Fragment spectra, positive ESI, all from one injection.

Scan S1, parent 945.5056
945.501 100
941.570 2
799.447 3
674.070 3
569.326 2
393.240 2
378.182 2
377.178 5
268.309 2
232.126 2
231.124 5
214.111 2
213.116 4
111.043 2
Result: C45H78NaO19+; most likely C45H78O19 as [M+Na]+. No structure assigned. Another ion of the same compound would help confirm this. RT 6.5 min.
Peak formulas, by exact mass: 945.501 precursor | 569.326 C28H50NaO10+ | 231.124 C11H19O5+ | 111.043 C6H7O2+

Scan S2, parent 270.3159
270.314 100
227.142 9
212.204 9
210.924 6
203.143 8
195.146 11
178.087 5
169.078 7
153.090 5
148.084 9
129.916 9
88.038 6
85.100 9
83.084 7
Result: Best ion formula, uncertain: C18H40N+. RT 6.6 min.

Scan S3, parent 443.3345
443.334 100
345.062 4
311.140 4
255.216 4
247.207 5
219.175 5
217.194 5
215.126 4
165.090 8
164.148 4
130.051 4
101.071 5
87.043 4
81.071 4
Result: The ion is C23H48NaO6+. Another ion of the same compound would help confirm this. RT 6.6 min.

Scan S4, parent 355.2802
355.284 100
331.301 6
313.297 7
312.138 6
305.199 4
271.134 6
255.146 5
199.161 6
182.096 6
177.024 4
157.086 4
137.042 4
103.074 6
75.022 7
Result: Best ion formula, uncertain: C19H40NaO4+. Another ion of the same compound would help confirm this. RT 6.6 min.

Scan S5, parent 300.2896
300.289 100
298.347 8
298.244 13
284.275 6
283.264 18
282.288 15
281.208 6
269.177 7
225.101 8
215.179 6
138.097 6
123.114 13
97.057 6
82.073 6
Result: The ion is C18H38NO2+. RT 6.6 min.

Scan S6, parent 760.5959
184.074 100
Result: A weak lead: SM 36:3;O3, C41H79N2O7P, [M+NH4]+. This scan alone may not settle the call. RT 6.6 min.
Peak formulas, by exact mass: 184.074 C5H15NO4P+

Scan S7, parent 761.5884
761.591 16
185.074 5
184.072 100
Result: Likely the lipid PC 34:1 (C42H82NO8P, [M+H]+). What was isolated is the M+1 isotope of that ion. RT 6.7 min.

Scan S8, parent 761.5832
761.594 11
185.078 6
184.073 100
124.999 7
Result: Best ion formula, uncertain: C41H82N2O8P+. RT 6.7 min.
Peak formulas, by exact mass: 184.073 C5H15NO4P+

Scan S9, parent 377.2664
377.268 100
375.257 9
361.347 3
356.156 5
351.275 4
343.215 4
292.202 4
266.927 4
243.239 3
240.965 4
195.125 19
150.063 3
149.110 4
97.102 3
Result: Best ion formula, uncertain: C23H37O4+. This scan alone may not settle the call. RT 6.8 min.

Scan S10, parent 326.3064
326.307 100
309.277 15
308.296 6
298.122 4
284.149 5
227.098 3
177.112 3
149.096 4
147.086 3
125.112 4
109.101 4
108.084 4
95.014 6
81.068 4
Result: C20H40NO2+; most likely C20H39NO2 as [M+H]+. No structure assigned. RT 6.8 min.

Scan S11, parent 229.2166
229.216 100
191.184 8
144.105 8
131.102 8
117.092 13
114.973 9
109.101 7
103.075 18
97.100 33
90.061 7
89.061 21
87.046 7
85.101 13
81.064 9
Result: The ion is C14H29O2+. RT 6.8 min.

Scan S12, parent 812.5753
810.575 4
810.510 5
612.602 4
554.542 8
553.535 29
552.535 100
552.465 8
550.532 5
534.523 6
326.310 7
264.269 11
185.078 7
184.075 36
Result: Best ion formula, uncertain: C45H83NO9P+. RT 6.9 min.
Peak formulas, by exact mass: 553.535 C39H69O+ | 552.535 C35H70NO3+ | 552.465 C33H62NO5+ | 534.523 C35H68NO2+ | 264.269 C18H34N+

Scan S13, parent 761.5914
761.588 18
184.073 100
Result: Likely the lipid PC 34:1 (C42H82NO8P, [M+H]+). What was isolated is the M+1 isotope of that ion. RT 6.9 min.

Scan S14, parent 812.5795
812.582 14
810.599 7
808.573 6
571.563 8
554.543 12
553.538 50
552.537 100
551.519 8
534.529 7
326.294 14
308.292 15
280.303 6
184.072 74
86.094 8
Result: Best ion formula, uncertain: C45H83NO9P+. RT 6.9 min.
Peak formulas, by exact mass: 812.582 precursor | 571.563 C36H75O4+ | 552.537 C35H70NO3+ | 551.519 C39H67O+ | 184.072 C5H15NO4P+

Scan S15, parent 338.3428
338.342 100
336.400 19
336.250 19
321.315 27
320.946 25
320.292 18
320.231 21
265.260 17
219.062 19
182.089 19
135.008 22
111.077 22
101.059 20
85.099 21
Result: Best ion formula, uncertain: C22H44NO+. RT 7.0 min.

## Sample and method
Sample origin: Homo sapiens
Acquired on: impact
Time: day 2
Material: feces
Extract: ethanol-water (9:1)
Clinical group: healthy
Method: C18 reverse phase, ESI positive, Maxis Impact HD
Data set: Malawi Legume Study
Tags: Stool, metabolomics
Accession: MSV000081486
